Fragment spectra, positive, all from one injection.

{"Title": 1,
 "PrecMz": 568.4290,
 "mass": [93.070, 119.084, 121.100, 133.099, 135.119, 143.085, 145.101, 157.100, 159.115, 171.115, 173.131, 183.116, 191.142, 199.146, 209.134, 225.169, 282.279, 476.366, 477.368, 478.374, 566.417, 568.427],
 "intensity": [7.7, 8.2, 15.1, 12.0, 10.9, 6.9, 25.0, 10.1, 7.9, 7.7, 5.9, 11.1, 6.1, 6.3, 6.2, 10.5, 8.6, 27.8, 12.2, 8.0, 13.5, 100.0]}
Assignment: Fragments with one fitting formula: 145.101 C11H13+, 143.085 C11H11+, 93.070 C7H9+. It comes off at 8.2 min.

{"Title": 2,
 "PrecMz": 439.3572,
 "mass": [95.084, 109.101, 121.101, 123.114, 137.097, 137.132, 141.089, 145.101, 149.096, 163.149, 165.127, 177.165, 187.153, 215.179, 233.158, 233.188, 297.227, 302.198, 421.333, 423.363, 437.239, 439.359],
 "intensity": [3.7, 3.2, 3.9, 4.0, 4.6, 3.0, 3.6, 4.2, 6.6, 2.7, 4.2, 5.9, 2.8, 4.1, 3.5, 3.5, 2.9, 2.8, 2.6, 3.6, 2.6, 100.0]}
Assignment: Ion formula C30H47O2+; adduct and structure open. It comes off at 8.2 min.

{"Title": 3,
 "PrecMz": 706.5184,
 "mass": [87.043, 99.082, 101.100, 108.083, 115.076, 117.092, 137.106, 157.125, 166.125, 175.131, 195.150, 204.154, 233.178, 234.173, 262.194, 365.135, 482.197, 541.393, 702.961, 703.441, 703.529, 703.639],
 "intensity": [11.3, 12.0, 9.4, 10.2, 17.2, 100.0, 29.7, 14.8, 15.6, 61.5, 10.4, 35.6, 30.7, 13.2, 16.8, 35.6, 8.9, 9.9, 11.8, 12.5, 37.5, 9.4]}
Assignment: Fragments with one fitting formula: 115.076 C6H11O2+, 87.043 C4H7O2+. It comes off at 8.2 min.

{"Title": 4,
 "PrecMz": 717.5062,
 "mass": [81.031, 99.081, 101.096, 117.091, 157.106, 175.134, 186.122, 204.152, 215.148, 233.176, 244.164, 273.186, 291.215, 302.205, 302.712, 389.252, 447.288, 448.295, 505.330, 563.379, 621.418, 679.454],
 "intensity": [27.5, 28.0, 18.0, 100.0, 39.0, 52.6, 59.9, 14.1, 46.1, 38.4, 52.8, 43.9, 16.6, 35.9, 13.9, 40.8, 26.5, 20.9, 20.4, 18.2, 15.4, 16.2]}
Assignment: Fragments with one fitting formula: 117.091 C6H13O2+. It comes off at 8.2 min.

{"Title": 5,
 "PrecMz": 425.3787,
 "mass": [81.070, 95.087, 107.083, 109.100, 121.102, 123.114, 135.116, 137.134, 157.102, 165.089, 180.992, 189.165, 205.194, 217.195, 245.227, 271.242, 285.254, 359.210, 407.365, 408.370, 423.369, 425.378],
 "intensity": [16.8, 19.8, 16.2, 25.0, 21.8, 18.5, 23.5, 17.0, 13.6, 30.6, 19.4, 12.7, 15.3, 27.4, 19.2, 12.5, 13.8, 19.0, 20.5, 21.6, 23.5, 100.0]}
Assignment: Ion formula C30H49O+; adduct and structure open. It comes off at 8.1 min.

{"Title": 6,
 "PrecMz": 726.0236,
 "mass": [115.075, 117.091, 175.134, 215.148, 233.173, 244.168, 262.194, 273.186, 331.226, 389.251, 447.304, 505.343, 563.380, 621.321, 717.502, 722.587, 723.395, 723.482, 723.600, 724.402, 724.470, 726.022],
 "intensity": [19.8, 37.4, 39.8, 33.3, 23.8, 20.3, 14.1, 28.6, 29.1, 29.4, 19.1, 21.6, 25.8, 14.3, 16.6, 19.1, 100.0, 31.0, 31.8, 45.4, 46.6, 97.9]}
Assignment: Fragments with one fitting formula: 117.091 C6H13O2+, 115.075 C6H11O2+. It comes off at 8.2 min.

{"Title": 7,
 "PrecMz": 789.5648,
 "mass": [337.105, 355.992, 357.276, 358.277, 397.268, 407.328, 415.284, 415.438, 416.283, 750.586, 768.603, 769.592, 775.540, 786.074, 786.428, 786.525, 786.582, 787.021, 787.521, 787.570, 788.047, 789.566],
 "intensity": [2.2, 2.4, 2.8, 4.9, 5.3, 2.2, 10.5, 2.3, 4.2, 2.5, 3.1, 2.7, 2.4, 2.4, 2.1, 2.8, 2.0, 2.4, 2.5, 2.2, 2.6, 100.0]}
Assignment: [M+Na]+ of C48H78O7; a weak lead is CC(CCC(=O)O)C1CCC2C3C(O)CC4CC(OC(=O)CCC(C)C5CCC6C7CCC8CC(O)CCC8(C)C7CC(O)C56C)CCC4(C)C3CCC12C or something close to it. It comes off at 8.1 min.

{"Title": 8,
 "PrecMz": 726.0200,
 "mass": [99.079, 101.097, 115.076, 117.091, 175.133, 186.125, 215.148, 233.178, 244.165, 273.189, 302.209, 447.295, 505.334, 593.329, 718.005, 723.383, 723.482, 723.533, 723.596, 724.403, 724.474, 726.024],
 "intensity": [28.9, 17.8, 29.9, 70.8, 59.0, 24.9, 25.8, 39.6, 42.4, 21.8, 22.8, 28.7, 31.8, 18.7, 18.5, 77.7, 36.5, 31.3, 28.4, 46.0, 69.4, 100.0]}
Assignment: Fragments with one fitting formula: 117.091 C6H13O2+, 115.076 C6H11O2+. It comes off at 8.2 min.

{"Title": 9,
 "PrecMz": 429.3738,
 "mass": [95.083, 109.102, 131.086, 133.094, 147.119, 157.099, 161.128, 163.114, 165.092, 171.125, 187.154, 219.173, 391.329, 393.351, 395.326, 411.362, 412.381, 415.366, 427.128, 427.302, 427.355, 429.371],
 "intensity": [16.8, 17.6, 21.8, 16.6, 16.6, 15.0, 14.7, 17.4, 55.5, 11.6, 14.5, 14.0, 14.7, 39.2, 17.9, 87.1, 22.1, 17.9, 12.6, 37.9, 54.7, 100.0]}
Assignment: Ion formula probably C29H49O2+. It comes off at 8.1 min.

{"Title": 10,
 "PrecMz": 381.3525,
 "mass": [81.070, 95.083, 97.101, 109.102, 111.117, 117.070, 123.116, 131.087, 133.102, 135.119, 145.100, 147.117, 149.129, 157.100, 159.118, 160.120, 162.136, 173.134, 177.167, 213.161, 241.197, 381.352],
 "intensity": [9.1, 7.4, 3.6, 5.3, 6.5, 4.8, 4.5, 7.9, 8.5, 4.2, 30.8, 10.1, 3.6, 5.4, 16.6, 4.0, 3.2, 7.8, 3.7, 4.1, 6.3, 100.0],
 "ann": ["C6H9+", "", "C7H13+", "C8H13+", "C8H15+", "C9H9+", "C9H15+", "", "C10H13+", "", "C11H13+", "C11H15+", "", "", "", "", "", "", "", "", "", "C28H45+ (precursor)"]}
Assignment: Ion formula probably C28H45+. Confidence 0.67. It comes off at 8.1 min.

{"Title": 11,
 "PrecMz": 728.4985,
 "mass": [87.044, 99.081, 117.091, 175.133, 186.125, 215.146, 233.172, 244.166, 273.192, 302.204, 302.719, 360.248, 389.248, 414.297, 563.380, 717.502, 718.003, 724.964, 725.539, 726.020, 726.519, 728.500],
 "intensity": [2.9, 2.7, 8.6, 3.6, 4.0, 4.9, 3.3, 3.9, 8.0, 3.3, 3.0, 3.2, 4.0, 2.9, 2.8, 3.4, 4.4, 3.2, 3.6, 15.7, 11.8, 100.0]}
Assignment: Fragments with one fitting formula: 117.091 C6H13O2+, 99.081 C6H11O+, 87.044 C4H7O2+. It comes off at 8.2 min.

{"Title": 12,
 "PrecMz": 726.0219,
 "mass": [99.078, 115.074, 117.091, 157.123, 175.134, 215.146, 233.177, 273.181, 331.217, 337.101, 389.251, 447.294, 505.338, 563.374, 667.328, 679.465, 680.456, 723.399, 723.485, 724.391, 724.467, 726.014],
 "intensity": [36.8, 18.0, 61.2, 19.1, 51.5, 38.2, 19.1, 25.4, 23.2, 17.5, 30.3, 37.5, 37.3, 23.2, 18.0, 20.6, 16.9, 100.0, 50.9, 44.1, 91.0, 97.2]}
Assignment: Fragments with one fitting formula: 157.123 C9H17O2+, 117.091 C6H13O2+. It comes off at 8.3 min.

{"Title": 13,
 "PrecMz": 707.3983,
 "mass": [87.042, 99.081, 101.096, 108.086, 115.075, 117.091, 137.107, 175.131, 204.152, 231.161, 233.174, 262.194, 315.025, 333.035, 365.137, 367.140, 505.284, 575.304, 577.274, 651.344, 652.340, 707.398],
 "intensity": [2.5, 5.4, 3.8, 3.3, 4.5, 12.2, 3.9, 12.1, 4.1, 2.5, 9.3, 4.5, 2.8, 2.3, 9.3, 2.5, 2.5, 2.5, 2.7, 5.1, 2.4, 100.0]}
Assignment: Fragments with one fitting formula: 137.107 C8H13N2+, 117.091 C6H13O2+, 101.096 C6H13O+, 99.081 C6H11O+. It comes off at 8.3 min.

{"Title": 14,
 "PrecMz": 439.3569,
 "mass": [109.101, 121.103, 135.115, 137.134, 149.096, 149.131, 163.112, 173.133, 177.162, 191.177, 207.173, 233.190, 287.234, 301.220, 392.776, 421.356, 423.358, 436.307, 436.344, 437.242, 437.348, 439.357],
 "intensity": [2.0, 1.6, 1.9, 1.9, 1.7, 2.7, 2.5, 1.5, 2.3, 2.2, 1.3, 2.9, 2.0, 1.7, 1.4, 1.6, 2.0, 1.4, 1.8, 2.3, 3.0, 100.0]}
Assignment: Ion formula C30H47O2+; adduct and structure open. It comes off at 8.2 min.

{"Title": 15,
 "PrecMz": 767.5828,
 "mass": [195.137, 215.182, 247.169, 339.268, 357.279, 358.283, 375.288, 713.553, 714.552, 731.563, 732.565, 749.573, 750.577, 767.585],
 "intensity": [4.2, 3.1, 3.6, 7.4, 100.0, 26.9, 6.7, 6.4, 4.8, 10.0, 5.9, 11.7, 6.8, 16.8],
 "ann": ["C12H19O2+", "", "", "C24H35O+", "C24H37O2+", "", "C24H39O3+", "", "", "", "", "C48H77O6+ loss of H2O", "", "C48H79O7+ (precursor)"]}
Assignment: [M+H]+ of C48H78O7; a weak lead is CC(CCC(=O)OC1CCC2(C)C(CCC3C2CC(O)C2(C)C(C(C)CCC(=O)O)CCC32)C1)C1CCC2C3CCC4CC(O)CCC4(C)C3CC(O)C12C or something close to it. Confidence 0.52. It comes off at 8.1 min.
Possible structures for C48H78O7 [M+H]+ (probability): CC(CCC(=O)OC1CCC2(C)C(C1)CC(O)C1C2CCC2(C)C(C(C)CCC(=O)O)CCC12)C1CCC2C3C(O)CC4CC(O)CCC4(C)C3CCC12C, p=0.12; CC(CCC(=O)OC1CCC2(C)C(CCC3C2CC(O)C2(C)C(C(C)CCC(=O)O)CCC32)C1)C1CCC2C3CCC4CC(O)CCC4(C)C3CC(O)C12C, p=0.08; CC(CCC(=O)O)C1CCC2C3C(O)CC4CC(OC(=O)CCC(C)C5CCC6C7CCC8CC(O)CCC8(C)C7CC(O)C56C)CCC4(C)C3CCC12C, p=0.03; CC(CCC(=O)OC1CCC2(C)C(C1)CC(O)C1C2CCC2(C)C(C(C)CCC(=O)O)CCC12)C1CCC2C3CC(O)C4CC(O)CCC4(C)C3CCC12C, p=0.03; CC(CCC(=O)OC1CC2CC(O)CCC2(C)C2CCC3(C)C(C(C)CCC(=O)O)CCC3C12)C1CCC2C3C(O)CC4CC(O)CCC4(C)C3CCC12C, p=0.03; none of these, p=0.71

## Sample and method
Species: Homo sapiens
Acquired on: maXis
Preparation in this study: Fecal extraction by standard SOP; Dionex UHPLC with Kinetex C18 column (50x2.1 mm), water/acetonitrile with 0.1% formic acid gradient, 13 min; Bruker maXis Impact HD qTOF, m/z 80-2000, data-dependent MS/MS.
Sample metadata: material: feces
Data set: Danone fermentation study
